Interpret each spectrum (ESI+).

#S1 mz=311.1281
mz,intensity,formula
166.016,6,
179.048,5,C13H7O+
181.067,6,
199.076,5,C13H11O2+
235.095,4,
247.112,9,C18H15O+ loss of CH2O2 + H2O
249.158,24,
265.122,100,C18H17O2+ loss of CH2O2
266.125,10,
283.133,80,C18H19O3+ loss of CO
284.136,7,
285.139,5,
293.119,7,
301.145,63,
302.147,13,
311.127,15,C19H19O4+ precursor
-> Ion formula probably C19H19O4+. Estimated probability 0.88. Retention time: 111 s.

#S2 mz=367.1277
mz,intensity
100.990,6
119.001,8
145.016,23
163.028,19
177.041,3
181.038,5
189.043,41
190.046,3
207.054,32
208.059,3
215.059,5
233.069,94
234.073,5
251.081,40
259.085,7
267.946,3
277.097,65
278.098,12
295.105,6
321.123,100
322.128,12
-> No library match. Candidate ion formulas, none certain: C12H23N4O7S+ (75% of fragment height). Retention time: 151 s.

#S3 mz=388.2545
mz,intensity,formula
87.045,3,
89.060,98,C4H9O2+
90.063,5,
131.070,2,
133.086,100,C6H13O3+
134.089,7,
135.090,1,
139.051,2,
161.065,6,
177.112,29,C8H17O4+
178.116,2,
183.078,13,
195.124,2,
205.091,55,
206.094,2,
221.138,2,
233.070,2,
239.150,1,
277.098,1,
283.175,3,
321.124,1,
327.202,4,
371.228,12,C16H35O9+ loss of NH3
372.231,2,
-> [M+NH4]+ of C16H34O9, probably Octaethylene glycol, OCCOCCOCCOCCOCCOCCOCCOCCO. Class: Organooxygen compounds. Estimated probability 0.87. Retention time: 177 s.
Chance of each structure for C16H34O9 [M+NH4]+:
Octaethylene glycol, OCCOCCOCCOCCOCCOCCOCCOCCO: 0.87
none of these: 0.13

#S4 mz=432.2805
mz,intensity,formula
87.044,4,C4H7O2+
89.060,76,C4H9O2+
90.063,4,
131.071,3,
133.086,100,C6H13O3+
134.089,7,
161.065,1,
175.097,1,
177.112,31,C8H17O4+
178.115,3,
183.078,2,
205.091,5,
221.138,5,C10H21O5+
227.104,43,
228.106,1,
239.149,2,
265.165,1,
277.096,1,
283.176,2,
321.119,1,
327.201,2,
371.228,2,
415.254,12,C18H39O10+ loss of NH3
416.258,2,
-> [M+NH4]+ of C18H38O10, probably Nonaethylene glycol, OCCOCCOCCOCCOCCOCCOCCOCCOCCO. Class: Organooxygen compounds. Estimated probability 0.86. Retention time: 185 s.
Chance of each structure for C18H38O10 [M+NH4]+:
Nonaethylene glycol, OCCOCCOCCOCCOCCOCCOCCOCCOCCO: 0.86
none of these: 0.14

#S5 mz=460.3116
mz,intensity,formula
89.060,39,C4H9O2+
90.063,3,
105.013,2,
131.026,2,
133.086,100,C6H13O3+
134.089,7,
135.088,3,
149.038,4,
175.054,16,
175.096,5,C8H15O4+
177.112,41,C8H17O4+
178.116,5,
193.066,20,
195.060,15,
219.081,5,
221.137,7,
222.137,2,
239.147,2,
246.078,3,
263.107,9,
265.164,4,
283.174,4,
307.133,4,
309.190,2,
327.202,6,
328.205,2,
371.230,4,
415.255,30,
416.257,9,
417.260,2,
439.211,19,
440.211,3,
460.310,16,C20H46NO10+ precursor
-> Tentatively PEG-10EO, CCOCCOCCOCCOCCOCCOCCOCCOCCOCCO (C20H42O10, [M+NH4]+). Class: Organooxygen compounds. Estimated probability 0.51. Retention time: 186 s.
Chance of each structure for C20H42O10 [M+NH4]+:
PEG-10EO, CCOCCOCCOCCOCCOCCOCCOCCOCCOCCO: 0.51
none of these: 0.49

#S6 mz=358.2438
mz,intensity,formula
59.050,3,
87.045,2,
89.060,62,C4H9O2+
90.063,2,
100.111,2,
103.075,100,C5H11O2+
104.078,6,
107.071,1,
114.090,2,
130.069,2,
133.086,63,C6H13O3+
134.088,3,
147.101,27,C7H15O3+
148.105,1,
177.112,16,C8H17O4+
178.116,2,
190.088,1,
191.125,2,
196.168,4,
209.141,1,
209.163,1,
213.196,5,
221.135,2,
253.164,1,
297.189,2,
322.252,4,
323.253,1,
340.261,9,
341.217,7,C15H33O8+ loss of NH3
341.259,1,
342.223,1,
344.240,1,
-> [M+NH4]+ of C15H32O8, probably COCCOCCOCCOCCOCCOCCOCCO. Class: Organooxygen compounds. Estimated probability 0.76. Retention time: 188 s.
Chance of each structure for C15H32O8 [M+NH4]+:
COCCOCCOCCOCCOCCOCCOCCO: 0.76
none of these: 0.24

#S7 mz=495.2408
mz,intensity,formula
437.237,24,C20H37O10+ loss of H3NaO2
438.241,8,
439.243,1,
492.320,2,
493.328,1,
495.240,100,C20H40NaO12+ precursor
-> Ion formula probably C20H40NaO12+. Estimated probability 0.78. Retention time: 195 s.

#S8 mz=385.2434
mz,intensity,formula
87.045,4,
89.059,75,C4H9O2+
90.064,4,
103.075,100,C5H11O2+
104.077,5,
133.086,28,C6H13O3+
147.102,16,C7H15O3+
177.112,11,C8H17O4+
208.899,2,
-> Tentatively COCCOCCOCCOCCOCCOCCOCCOCCO (C17H36O9, [M+H]+). Class: Organooxygen compounds. Estimated probability 0.67. Retention time: 197 s.
Chance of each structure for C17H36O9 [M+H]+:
COCCOCCOCCOCCOCCOCCOCCOCCO: 0.67
none of these: 0.33

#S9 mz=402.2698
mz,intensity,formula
89.060,63,C4H9O2+
90.060,3,
103.076,100,C5H11O2+
104.077,5,
133.085,67,C6H13O3+
134.093,5,
147.101,21,C7H15O3+
177.111,18,
221.134,3,
385.237,4,
-> [M+NH4]+ of C17H36O9, probably COCCOCCOCCOCCOCCOCCOCCOCCO. Class: Organooxygen compounds. Estimated probability 0.77. Retention time: 197 s.
Chance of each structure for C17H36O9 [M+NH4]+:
COCCOCCOCCOCCOCCOCCOCCOCCO: 0.77
none of these: 0.23

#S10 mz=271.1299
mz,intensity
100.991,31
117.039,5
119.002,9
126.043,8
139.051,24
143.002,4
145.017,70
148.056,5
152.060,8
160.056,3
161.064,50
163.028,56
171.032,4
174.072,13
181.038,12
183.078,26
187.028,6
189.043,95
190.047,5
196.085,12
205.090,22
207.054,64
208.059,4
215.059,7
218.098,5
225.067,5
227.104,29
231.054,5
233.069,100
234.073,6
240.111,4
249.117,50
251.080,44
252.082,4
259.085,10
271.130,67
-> Likely calcium adduct ion: CaC9H24N2O3Na+. Estimated probability 0.55. Retention time: 199 s.

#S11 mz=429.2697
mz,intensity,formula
59.049,2,
87.045,7,C4H7O2+
89.060,76,C4H9O2+
90.062,5,
103.075,100,C5H11O2+
104.077,5,
117.093,3,
131.067,3,
133.085,53,C6H13O3+
134.091,2,
147.100,14,C7H15O3+
177.111,11,
189.043,2,
312.117,3,
-> [M+H]+ of C19H40O10, probably nonaethylene glycol monomethyl ether, COCCOCCOCCOCCOCCOCCOCCOCCOCCO. Class: Organooxygen compounds. Estimated probability 0.76. Retention time: 204 s.
Chance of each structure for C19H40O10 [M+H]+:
nonaethylene glycol monomethyl ether, COCCOCCOCCOCCOCCOCCOCCOCCOCCO: 0.76
none of these: 0.24

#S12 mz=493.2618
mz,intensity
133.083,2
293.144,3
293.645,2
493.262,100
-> The ion is C21H42NaO11+. Another ion of the same compound would help confirm this. Retention time: 204 s.

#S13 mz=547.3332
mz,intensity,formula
87.044,7,C4H7O2+
89.060,82,C4H9O2+
90.063,4,
107.070,1,
117.091,2,
131.070,5,C6H11O3+
133.086,100,C6H13O3+
134.090,7,
175.096,4,
177.112,29,C8H17O4+
178.116,3,
221.138,4,
547.331,1,C24H51O13+ precursor
-> [M+H]+ of C24H50O13, probably dodecaethylene glycol, OCCOCCOCCOCCOCCOCCOCCOCCOCCOCCOCCOCCO. Class: Organooxygen compounds. Estimated probability 0.83. Retention time: 205 s.
Chance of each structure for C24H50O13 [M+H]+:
dodecaethylene glycol, OCCOCCOCCOCCOCCOCCOCCOCCOCCOCCOCCOCCO: 0.83
none of these: 0.17

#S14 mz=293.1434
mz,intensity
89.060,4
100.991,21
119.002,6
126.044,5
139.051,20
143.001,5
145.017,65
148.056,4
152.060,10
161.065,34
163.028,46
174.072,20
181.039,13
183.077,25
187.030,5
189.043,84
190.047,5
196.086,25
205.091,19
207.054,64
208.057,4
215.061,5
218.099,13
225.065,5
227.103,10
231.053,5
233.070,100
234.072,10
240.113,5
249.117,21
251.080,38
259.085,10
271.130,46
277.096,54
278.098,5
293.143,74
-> Likely calcium adduct ion: CaC15H25O3+. Estimated probability 0.55. Retention time: 205 s.

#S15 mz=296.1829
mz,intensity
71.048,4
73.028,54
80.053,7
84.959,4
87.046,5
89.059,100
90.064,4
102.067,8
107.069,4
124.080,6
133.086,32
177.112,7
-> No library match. No formula scored well. Small ions: 133.086 C6H13O3+, 73.028 C3H5O2+. Often a marker: 133.086 (polyethylene glycol unit); isomers are possible. Retention time: 210 s.

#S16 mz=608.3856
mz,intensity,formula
87.044,5,C4H7O2+
88.045,2,
89.060,64,C4H9O2+
90.063,4,
103.039,2,
117.090,3,
131.069,5,C6H11O3+
133.086,100,C6H13O3+
134.090,7,
175.097,8,
177.112,32,C8H17O4+
178.116,2,
219.126,2,
221.139,9,C10H21O5+
223.153,1,
265.162,4,
353.213,3,
371.222,2,
407.228,3,
475.326,14,C25H47O8+
476.331,4,
477.317,2,
491.290,94,
492.295,37,
493.299,6,
495.283,3,
503.311,1,
537.293,6,
547.337,2,
591.358,14,C26H55O14+ loss of NH3
592.365,6,
605.284,14,
606.284,10,
608.383,4,C26H58NO14+ precursor
-> Tentatively HO-PEG13-OH, OCCOCCOCCOCCOCCOCCOCCOCCOCCOCCOCCOCCOCCO (C26H54O14, [M+NH4]+). Class: Organooxygen compounds. Estimated probability 0.65. Retention time: 211 s.
Chance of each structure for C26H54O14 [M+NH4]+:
HO-PEG13-OH, OCCOCCOCCOCCOCCOCCOCCOCCOCCOCCOCCOCCOCCO: 0.65
none of these: 0.35

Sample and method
Source given for the study: Marine Sediment
MS platform: impact
Method: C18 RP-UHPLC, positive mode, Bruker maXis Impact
Material: marine reef sediment
Extract: 50% methanol
Title: SEED Sediment Samples Dec 2018
Keywords: Marine Sediment, Reef, Soil
